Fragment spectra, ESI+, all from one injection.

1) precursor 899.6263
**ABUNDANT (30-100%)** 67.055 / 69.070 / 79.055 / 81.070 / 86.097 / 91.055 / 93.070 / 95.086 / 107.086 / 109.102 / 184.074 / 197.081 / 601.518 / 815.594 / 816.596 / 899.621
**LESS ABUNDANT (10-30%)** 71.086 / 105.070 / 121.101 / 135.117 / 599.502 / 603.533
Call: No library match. No confident formula. Small ions: 135.117 C10H15+, 121.101 C9H13+, 109.102 C8H13+, 107.086 C8H11+, 105.070 C8H9+, 95.086 C7H11+, 93.070 C7H9+, 91.055 C7H7+, 86.097 C5H12N+, 81.070 C6H9+, 79.055 C6H7+, 71.086 C5H11+, 69.070 C5H9+, 67.055 C5H7+. Retention time: 290 s.

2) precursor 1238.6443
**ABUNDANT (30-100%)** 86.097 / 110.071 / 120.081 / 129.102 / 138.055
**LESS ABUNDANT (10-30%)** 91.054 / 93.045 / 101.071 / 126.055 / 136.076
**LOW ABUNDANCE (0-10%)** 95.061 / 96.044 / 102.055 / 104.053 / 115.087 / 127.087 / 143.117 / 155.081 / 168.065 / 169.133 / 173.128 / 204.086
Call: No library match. No confident formula. Small ions: 126.055 C6H8NO2+, 120.081 C8H10N+, 115.087 C5H11N2O+, 110.071 C5H8N3+, 102.055 C4H8NO2+, 101.071 C4H9N2O+, 95.061 C5H7N2+, 93.045 C5H5N2+, 91.054 C7H7+, 86.097 C5H12N+. Retention time: 361 s.

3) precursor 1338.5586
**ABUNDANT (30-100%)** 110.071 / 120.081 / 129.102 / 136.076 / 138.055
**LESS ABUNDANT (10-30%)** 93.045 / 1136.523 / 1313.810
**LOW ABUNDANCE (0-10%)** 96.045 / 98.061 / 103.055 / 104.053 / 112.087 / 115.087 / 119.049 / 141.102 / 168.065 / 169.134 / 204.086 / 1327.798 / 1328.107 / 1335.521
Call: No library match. No confident formula. Small ions: 138.055 C7H8NO2+, 129.102 C6H13N2O+, 120.081 C8H10N+, 115.087 C5H11N2O+, 112.087 C5H10N3+, 110.071 C5H8N3+, 103.055 C8H7+, 98.061 C5H8NO+, 96.045 C5H6NO+, 93.045 C5H5N2+. Retention time: 368 s.

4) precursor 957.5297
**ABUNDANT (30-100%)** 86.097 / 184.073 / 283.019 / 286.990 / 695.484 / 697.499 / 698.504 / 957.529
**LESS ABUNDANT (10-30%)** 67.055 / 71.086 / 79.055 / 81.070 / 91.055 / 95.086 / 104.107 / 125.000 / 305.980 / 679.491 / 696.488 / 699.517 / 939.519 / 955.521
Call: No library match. No confident formula. Small ions: 104.107 C5H14NO+, 95.086 C7H11+, 91.055 C7H7+, 86.097 C5H12N+, 81.070 C6H9+, 79.055 C6H7+, 71.086 C5H11+, 67.055 C5H7+. Retention time: 335 s.

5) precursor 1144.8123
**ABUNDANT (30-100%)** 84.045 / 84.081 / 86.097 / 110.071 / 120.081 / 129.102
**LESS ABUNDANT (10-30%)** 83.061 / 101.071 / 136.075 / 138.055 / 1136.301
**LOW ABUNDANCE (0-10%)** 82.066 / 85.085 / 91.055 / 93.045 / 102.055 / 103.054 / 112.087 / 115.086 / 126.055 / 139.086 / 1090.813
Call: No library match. No confident formula. Small ions: 120.081 C8H10N+, 110.071 C5H8N3+, 103.054 C8H7+, 102.055 C4H8NO2+, 101.071 C4H9N2O+, 93.045 C5H5N2+, 86.097 C5H12N+, 84.081 C5H10N+, 84.045 C4H6NO+, 83.061 C4H7N2+. Retention time: 370 s.

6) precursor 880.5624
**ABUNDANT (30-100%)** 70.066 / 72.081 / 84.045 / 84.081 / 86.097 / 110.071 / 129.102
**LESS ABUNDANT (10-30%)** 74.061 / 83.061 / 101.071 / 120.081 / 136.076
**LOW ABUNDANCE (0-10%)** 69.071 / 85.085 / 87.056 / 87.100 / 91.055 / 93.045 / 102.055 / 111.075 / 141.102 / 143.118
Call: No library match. No confident formula. Small ions: 120.081 C8H10N+, 110.071 C5H8N3+, 102.055 C4H8NO2+, 101.071 C4H9N2O+, 93.045 C5H5N2+, 91.055 C7H7+, 87.056 C3H7N2O+, 86.097 C5H12N+, 84.081 C5H10N+, 84.045 C4H6NO+, 83.061 C4H7N2+, 74.061 C3H8NO+, 72.081 C4H10N+, 70.066 C4H8N+, 69.071 C5H9+. Retention time: 358 s.

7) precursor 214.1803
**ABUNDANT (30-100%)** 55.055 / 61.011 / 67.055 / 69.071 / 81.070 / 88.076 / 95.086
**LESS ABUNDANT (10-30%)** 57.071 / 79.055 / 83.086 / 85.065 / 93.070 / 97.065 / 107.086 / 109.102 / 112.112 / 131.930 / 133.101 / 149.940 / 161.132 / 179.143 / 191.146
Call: Tentative composition C12H24NO2+. Retention time: 159 s.
Peaks: 55.055: C4H7+ | 57.071: C4H9+ | 67.055: C5H7+ | 69.071: C5H9+ | 79.055: C6H7+ | 81.070: C6H9+ | 83.086: C6H11+ | 85.065: C5H9O+ | 88.076: C4H10NO+ | 93.070: C7H9+ | 95.086: C7H11+ | 97.065: C6H9O+ | 107.086: C8H11+ | 109.102: C8H13+ | 112.112: C7H14N+ | 133.101: C10H13+ | 161.132: C12H17+ | 179.143: C12H19O+

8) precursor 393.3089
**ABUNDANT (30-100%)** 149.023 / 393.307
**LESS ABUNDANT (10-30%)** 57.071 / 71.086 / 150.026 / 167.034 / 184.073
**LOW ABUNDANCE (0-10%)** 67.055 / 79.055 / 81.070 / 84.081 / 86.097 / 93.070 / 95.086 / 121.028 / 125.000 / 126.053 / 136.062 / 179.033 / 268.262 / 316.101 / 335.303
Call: Composition C21H42N2NaO3+; not identified further. This ion alone may not settle the call. Retention time: 165 s.

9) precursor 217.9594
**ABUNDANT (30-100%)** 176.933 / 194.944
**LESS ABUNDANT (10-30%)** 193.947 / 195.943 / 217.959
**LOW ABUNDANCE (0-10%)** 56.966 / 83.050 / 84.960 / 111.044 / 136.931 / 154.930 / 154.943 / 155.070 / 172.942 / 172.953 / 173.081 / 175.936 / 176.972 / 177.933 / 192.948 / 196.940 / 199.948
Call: Reads as inorganic or metal-containing ion. Retention time: 450 s.

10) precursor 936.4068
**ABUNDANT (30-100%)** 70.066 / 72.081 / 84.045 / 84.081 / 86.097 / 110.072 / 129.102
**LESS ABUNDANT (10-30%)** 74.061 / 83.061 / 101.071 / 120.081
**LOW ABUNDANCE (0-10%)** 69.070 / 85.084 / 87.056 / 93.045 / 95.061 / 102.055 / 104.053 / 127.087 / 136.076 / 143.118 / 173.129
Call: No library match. No confident formula. Small ions: 120.081 C8H10N+, 110.072 C5H8N3+, 102.055 C4H8NO2+, 101.071 C4H9N2O+, 95.061 C5H7N2+, 93.045 C5H5N2+, 87.056 C3H7N2O+, 86.097 C5H12N+, 84.081 C5H10N+, 84.045 C4H6NO+, 83.061 C4H7N2+, 74.061 C3H8NO+, 72.081 C4H10N+, 70.066 C4H8N+, 69.070 C5H9+. Retention time: 364 s.

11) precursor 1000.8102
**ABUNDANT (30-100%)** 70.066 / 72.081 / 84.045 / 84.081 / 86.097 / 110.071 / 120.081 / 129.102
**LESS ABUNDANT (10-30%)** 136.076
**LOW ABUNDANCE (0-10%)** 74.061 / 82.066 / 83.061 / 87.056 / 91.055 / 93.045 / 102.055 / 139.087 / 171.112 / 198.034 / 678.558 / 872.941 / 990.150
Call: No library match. No confident formula. Small ions: 120.081 C8H10N+, 110.071 C5H8N3+, 102.055 C4H8NO2+, 86.097 C5H12N+, 84.081 C5H10N+, 84.045 C4H6NO+, 83.061 C4H7N2+, 74.061 C3H8NO+, 72.081 C4H10N+, 70.066 C4H8N+. Retention time: 371 s.

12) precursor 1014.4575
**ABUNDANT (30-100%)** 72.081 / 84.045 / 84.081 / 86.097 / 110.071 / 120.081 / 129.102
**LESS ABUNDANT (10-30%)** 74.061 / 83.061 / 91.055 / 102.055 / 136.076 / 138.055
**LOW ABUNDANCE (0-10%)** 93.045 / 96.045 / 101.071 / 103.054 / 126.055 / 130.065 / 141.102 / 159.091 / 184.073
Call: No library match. No confident formula. Small ions: 130.065 C9H8N+, 120.081 C8H10N+, 110.071 C5H8N3+, 103.054 C8H7+, 102.055 C4H8NO2+, 101.071 C4H9N2O+, 96.045 C5H6NO+, 93.045 C5H5N2+, 91.055 C7H7+, 86.097 C5H12N+, 84.081 C5H10N+, 84.045 C4H6NO+, 83.061 C4H7N2+, 74.061 C3H8NO+, 72.081 C4H10N+. Retention time: 356 s.

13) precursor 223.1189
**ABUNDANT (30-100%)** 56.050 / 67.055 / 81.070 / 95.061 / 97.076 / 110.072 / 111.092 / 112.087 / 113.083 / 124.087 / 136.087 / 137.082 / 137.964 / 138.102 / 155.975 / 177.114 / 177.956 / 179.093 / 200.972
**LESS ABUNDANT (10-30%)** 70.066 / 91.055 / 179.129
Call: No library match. No confident formula. Losses from the precursor: CO2 to 179.129, CH2O2 to 177.114. Small ions: 138.102 C7H12N3+, 136.087 C7H10N3+, 124.087 C6H10N3+, 112.087 C5H10N3+, 111.092 C6H11N2+, 110.072 C5H8N3+, 97.076 C5H9N2+, 95.061 C5H7N2+, 70.066 C4H8N+, 56.050 C3H6N+. Retention time: 317 s.

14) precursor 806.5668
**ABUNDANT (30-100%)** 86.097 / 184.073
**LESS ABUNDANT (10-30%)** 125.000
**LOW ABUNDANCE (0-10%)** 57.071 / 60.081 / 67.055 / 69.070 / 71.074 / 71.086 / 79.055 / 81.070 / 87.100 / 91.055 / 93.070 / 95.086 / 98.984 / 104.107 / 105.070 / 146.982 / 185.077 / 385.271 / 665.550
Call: Probably PC 38:6, C46H80NO8P, as [M+H]+. Retention time: 327 s.
Peaks: 60.081: C3H10N+ | 67.055: C5H7+ | 81.070: C6H9+ | 86.097: C5H12N+ | 125.000: C2H6O4P+ | 184.073: C5H15NO4P+

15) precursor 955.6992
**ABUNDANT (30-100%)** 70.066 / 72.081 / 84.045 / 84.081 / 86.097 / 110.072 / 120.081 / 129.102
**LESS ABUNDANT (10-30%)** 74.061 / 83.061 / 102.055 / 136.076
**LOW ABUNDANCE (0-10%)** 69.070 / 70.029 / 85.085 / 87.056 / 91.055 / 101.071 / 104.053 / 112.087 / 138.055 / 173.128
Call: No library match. No confident formula. Small ions: 138.055 C7H8NO2+, 120.081 C8H10N+, 112.087 C5H10N3+, 110.072 C5H8N3+, 102.055 C4H8NO2+, 101.071 C4H9N2O+, 91.055 C7H7+, 87.056 C3H7N2O+, 86.097 C5H12N+, 84.081 C5H10N+, 84.045 C4H6NO+, 83.061 C4H7N2+, 74.061 C3H8NO+, 72.081 C4H10N+, 70.066 C4H8N+, 70.029 C3H4NO+, 69.070 C5H9+. Retention time: 360 s.

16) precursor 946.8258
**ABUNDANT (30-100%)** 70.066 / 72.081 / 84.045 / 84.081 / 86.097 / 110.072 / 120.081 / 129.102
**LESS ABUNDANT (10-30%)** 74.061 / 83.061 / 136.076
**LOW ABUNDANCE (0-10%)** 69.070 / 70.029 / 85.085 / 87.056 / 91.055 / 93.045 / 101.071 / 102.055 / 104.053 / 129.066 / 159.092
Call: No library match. No confident formula. Small ions: 159.092 C10H11N2+, 129.066 C5H9N2O2+, 120.081 C8H10N+, 110.072 C5H8N3+, 102.055 C4H8NO2+, 101.071 C4H9N2O+, 93.045 C5H5N2+, 91.055 C7H7+, 87.056 C3H7N2O+, 86.097 C5H12N+, 84.081 C5H10N+, 84.045 C4H6NO+, 83.061 C4H7N2+, 74.061 C3H8NO+, 72.081 C4H10N+, 70.066 C4H8N+, 70.029 C3H4NO+, 69.070 C5H9+. Retention time: 365 s.

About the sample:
Sample origin: Mus musculus
Acquired on: Q Exactive
Sample: method: C8 column, positive mode, Q Exactive; material: heart slices
Dataset: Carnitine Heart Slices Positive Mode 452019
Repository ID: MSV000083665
